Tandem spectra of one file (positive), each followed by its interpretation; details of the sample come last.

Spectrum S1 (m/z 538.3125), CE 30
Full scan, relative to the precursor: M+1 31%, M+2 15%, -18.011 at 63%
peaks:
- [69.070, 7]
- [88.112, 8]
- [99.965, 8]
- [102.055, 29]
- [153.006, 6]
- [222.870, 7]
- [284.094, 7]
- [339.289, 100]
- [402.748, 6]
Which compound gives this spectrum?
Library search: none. Ranked ion formulas (unconfirmed): C27H44N3O8+ (70% of fragment height). Small ions: 102.055 C4H8NO2+, 88.112 C5H14N+, 69.070 C5H9+. Eluted at 14.6 min.

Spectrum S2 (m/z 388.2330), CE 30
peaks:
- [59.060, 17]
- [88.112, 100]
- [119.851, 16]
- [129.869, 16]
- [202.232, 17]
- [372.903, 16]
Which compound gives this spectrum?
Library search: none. No formula scored well. Small ions: 88.112 C5H14N+, 59.060 C2H7N2+. The spectrum may be mixed. Eluted at 14.6 min.

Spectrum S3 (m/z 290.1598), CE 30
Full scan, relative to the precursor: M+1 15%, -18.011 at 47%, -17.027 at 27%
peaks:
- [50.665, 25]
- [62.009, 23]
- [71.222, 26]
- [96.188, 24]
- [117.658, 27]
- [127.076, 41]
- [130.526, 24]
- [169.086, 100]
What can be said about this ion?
Tentative composition C13H24NO6+. Some main peaks are unassigned, so the spectrum may be mixed. Eluted at 14.6 min.

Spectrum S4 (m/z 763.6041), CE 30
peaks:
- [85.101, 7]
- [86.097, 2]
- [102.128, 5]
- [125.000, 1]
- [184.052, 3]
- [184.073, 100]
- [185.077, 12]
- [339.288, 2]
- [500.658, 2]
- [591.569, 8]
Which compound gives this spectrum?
Lipid PC 34:0 (C42H84NO8P, [M+H]+); chains and positions are not fixed. The selected precursor is its M+1 isotope peak. The spectrum may be mixed. Eluted at 14.6 min.

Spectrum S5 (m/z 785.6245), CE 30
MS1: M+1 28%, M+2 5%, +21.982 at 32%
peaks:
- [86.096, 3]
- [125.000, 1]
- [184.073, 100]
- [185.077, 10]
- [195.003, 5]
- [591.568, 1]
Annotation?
Tentative composition C45H87NO7P+. Eluted at 14.6 min.

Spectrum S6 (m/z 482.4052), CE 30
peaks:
- [89.060, 100]
- [130.901, 22]
- [133.086, 50]
- [177.112, 39]
- [283.175, 73, "C12H27O7+"]
Which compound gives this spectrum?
Tentatively CCCCCCCCCCCCCOCCOCCOCCOCCOCCOCCO or a related isomer (C25H52O7, [M+NH4]+). Class: Organooxygen compounds. The spectrum may be mixed. Eluted at 14.6 min.
Ranked candidates for C25H52O7 [M+NH4]+: CCCCCCCCCCCCCOCCOCCOCCOCCOCCOCCO, p=45%; none of these, p=55%

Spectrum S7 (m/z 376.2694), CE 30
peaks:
- [59.060, 73]
- [73.016, 49]
- [88.112, 100, "C5H14N+"]
- [123.081, 78, "C8H11O+"]
- [123.117, 49, "C9H15+"]
- [163.111, 49, "C11H15O+"]
Which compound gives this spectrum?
Tentative composition C19H38NO6+. This scan alone may not settle the call. The spectrum may be mixed. Eluted at 14.6 min.

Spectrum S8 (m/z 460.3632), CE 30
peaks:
- [59.060, 49]
- [88.112, 65]
- [119.086, 100, "C9H11+"]
- [135.080, 28, "C9H11O+"]
- [155.196, 28]
- [156.874, 26]
- [159.066, 90, "C7H11O4+"]
- [376.273, 25]
- [383.317, 63]
- [441.708, 27]
What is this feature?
The ion is C25H50NO6+. This scan alone may not settle the call. The spectrum may be mixed. Eluted at 14.6 min.

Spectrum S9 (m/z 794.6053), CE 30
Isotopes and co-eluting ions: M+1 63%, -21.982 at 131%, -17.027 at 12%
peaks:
- [87.926, 4]
- [132.138, 39, "C7H18NO+"]
- [184.073, 100, "C5H15NO4P+"]
- [347.883, 5]
- [391.743, 5]
- [432.216, 4]
- [617.467, 5, "C38H66O4P+"]
Best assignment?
Ion C46H85NO7P+, likely [M+H]+ of C46H84NO7P; structure open. Eluted at 14.6 min.

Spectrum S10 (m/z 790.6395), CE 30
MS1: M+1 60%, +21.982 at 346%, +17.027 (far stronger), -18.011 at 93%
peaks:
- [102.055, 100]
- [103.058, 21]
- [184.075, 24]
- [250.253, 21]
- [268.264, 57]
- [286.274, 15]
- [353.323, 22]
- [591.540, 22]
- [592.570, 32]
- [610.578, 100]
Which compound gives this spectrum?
The ion is C44H88NO10+. Eluted at 14.6 min.

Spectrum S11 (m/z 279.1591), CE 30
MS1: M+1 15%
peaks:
- [77.506, 4]
- [78.441, 4]
- [93.661, 4]
- [94.525, 4]
- [149.023, 100, "C8H5O3+"]
Which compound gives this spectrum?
The ion is C16H23O4+. Class: Benzene and substituted derivatives. This scan alone may not settle the call. Eluted at 14.6 min.
Ranked candidates for C16H22O4 [M+H]+: Dibutyl phthalate, CCCCOC(=O)c1ccccc1C(=O)OCCCC, p=29%; Diisobutyl phthalate, CC(C)COC(=O)c1ccccc1C(=O)OCC(C)C, p=7%; Octyl hydrogen phthalate, CCCCCCCCOC(=O)c1ccccc1C(=O)O, p=5%; none of these, p=59%

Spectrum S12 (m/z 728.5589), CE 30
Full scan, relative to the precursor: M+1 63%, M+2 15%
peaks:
- [85.101, 49, "C6H13+"]
- [164.007, 28]
- [170.883, 14]
- [182.989, 15]
- [189.020, 14]
- [339.289, 81, "C21H39O3+"]
- [390.276, 32, "C20H41NO4P+"]
- [393.311, 17, "C21H46O4P+"]
- [448.199, 15]
- [587.541, 100]
Identity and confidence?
The ion is C41H79NO7P+. Class: Glycerophospholipids. Eluted at 14.6 min.

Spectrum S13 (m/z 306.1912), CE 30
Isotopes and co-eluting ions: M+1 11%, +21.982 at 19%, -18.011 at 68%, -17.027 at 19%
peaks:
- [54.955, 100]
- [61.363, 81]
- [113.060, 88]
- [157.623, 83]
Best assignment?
Tentative composition C14H28NO6+. This scan alone may not settle the call. Some main peaks are unassigned, so the spectrum may be mixed. Eluted at 14.6 min.

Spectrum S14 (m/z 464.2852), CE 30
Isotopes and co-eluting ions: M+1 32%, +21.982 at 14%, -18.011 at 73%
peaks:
- [50.999, 29]
- [61.006, 27]
- [74.096, 100, "C4H12N+"]
- [88.112, 43, "C5H14N+"]
- [97.130, 28]
- [99.044, 31, "C5H7O2+"]
- [140.063, 30]
- [242.191, 30]
- [257.859, 32]
Annotation?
Tentative composition C22H42NO9+. Another ion of the same compound would help confirm this. Eluted at 14.6 min.

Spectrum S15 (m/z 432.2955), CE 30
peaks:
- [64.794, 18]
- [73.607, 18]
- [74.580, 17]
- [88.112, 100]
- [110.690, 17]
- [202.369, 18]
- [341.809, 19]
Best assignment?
Tentative composition C22H42NO7+. This scan alone may not settle the call. Some main peaks are unassigned, so the spectrum may be mixed. The spectrum may be mixed. Eluted at 14.6 min.

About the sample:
Organism or sample type: Caenorhabditis elegans
Acquired on: Thermo Orbitrap ID-X Tribrid
Material: whole worms (day 1 adults)
Time: day 1 adult
Method: positive mode lipidomics, C18
Genotype: osm-8(dr170) mutant
Medium: NGM plates with OP50, 51 mM NaCl
Sample: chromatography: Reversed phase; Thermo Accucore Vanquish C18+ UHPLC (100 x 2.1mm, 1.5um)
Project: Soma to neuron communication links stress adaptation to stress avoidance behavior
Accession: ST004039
